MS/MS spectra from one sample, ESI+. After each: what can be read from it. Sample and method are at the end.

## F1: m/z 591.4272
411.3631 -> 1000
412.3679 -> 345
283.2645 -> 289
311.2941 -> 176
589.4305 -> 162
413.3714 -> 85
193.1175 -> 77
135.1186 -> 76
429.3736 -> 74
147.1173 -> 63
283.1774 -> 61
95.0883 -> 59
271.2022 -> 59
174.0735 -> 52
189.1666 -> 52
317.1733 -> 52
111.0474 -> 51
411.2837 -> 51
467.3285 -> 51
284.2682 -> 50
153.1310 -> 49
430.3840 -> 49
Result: Ion formula probably C35H59O7+. Retention 434 s.
Annotated peaks: m/z 147.1173 C11H15+; m/z 311.2941 C20H39O2+; m/z 317.1733 C19H25O4+; m/z 411.3631 C29H47O+; m/z 429.3736 C29H49O2+

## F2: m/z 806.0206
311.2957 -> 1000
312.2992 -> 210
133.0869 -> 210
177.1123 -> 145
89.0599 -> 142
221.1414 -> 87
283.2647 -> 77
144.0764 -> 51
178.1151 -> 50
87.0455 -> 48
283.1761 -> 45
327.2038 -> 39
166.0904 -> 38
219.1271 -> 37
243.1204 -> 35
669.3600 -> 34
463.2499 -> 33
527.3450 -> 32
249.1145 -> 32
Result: Low-mass fragments fit 144.0764 C5H10N3O2+, 89.0599 C4H9O2+. Formula: undetermined. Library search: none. Retention 434 s.

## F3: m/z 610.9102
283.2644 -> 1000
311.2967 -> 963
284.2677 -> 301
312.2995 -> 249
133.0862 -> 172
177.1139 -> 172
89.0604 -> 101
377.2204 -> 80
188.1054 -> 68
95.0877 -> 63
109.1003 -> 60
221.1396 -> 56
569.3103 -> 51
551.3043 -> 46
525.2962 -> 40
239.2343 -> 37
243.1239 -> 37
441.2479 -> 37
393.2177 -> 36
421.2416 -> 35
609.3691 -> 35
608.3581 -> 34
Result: Low-mass fragments fit 89.0604 C4H9O2+. Formula: undetermined. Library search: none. Retention 435 s.

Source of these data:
Species: Homo sapiens
Instrument: maXis
Study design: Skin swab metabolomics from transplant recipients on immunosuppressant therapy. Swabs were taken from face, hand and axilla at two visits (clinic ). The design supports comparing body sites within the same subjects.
Sample metadata: side: Left; time: clinic visit; method: reverse phase C18, ESI positive, maXis Impact HD; clinical group: transplant recipients, chronic illness; treatment: immunosuppressant therapy after organ transplant; material: face skin swab; extract: methanol 100%
Title: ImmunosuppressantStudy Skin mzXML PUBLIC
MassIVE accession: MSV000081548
